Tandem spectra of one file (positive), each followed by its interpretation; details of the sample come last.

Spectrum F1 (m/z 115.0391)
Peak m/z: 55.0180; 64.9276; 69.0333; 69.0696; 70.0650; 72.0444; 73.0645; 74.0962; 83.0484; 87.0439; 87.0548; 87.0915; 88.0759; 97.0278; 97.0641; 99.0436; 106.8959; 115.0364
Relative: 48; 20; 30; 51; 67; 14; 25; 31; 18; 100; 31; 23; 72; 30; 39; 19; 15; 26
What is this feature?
Precursor loses H2O to 97.0278, CO to 87.0439, CH2O2 to 69.0333, C2H4O2 to 55.0180. tR 2.9 min.

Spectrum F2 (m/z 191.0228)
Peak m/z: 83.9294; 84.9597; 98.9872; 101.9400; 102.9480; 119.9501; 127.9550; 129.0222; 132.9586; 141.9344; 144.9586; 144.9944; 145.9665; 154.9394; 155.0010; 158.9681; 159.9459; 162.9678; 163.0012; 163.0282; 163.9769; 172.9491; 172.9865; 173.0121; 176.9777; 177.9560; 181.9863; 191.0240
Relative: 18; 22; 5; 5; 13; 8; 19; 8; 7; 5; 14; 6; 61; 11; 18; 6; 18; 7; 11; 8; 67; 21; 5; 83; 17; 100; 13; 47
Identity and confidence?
Reads as inorganic or metal-containing ion. tR 2.9 min.

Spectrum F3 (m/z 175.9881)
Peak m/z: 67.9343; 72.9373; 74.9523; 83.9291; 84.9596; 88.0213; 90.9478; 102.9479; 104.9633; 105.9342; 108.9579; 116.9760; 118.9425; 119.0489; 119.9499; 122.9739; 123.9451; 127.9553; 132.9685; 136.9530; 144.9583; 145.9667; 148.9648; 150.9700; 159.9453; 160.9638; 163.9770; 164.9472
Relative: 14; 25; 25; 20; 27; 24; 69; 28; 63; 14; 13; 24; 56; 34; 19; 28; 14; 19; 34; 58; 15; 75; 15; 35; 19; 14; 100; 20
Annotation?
Reads as inorganic or metal-containing ion. tR 2.9 min.

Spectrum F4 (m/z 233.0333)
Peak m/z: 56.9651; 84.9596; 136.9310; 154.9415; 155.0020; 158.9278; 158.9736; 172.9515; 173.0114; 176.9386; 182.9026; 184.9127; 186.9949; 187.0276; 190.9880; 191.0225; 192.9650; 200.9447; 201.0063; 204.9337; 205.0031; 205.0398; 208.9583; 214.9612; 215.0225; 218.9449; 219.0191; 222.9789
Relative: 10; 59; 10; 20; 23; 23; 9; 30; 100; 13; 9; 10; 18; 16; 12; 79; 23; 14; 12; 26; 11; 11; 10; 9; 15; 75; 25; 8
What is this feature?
Reads as inorganic or metal-containing ion. tR 2.9 min.

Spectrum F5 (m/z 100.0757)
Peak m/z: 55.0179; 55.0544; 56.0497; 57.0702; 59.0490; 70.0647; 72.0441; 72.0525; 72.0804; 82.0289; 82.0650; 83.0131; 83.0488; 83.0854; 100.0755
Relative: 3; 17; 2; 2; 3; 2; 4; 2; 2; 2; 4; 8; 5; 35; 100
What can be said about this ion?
The ion is C5H10NO+. Possibly formed in the source. tR 2.9 min.

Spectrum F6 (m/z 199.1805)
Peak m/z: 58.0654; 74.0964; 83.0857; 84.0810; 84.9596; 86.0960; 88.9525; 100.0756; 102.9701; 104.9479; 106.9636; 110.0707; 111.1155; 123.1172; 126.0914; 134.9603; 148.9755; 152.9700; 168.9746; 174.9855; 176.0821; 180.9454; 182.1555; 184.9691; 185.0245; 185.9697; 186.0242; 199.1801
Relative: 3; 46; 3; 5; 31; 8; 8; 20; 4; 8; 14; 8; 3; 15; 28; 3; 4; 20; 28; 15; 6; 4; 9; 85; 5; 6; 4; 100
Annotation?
Ion C11H23N2O+, likely [M+H]+ of C11H22N2O; structure open. tR 2.9 min.

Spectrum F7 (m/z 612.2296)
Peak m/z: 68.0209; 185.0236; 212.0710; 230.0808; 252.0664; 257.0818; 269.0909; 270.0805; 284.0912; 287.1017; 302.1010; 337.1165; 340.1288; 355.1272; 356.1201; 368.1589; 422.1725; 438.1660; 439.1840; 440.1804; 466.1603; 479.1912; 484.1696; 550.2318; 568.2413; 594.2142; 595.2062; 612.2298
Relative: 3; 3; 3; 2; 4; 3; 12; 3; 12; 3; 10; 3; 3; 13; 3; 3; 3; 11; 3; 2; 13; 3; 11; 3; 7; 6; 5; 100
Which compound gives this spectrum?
Tentative formulas, best first: C27H39N3O11P+ (84% of fragment height). tR 2.9 min.

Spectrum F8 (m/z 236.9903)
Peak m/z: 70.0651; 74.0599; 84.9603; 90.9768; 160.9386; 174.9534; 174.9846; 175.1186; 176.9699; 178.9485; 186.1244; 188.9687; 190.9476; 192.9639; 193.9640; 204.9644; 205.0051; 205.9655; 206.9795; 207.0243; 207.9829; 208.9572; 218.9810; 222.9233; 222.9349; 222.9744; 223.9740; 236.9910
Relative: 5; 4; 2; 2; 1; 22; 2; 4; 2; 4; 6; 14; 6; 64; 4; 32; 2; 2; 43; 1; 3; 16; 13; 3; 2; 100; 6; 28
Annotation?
Reads as inorganic or metal-containing ion. tR 2.9 min.

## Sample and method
Source: Mus musculus
Instrument: Q Exactive HF
Material: pancreatic islets
Study: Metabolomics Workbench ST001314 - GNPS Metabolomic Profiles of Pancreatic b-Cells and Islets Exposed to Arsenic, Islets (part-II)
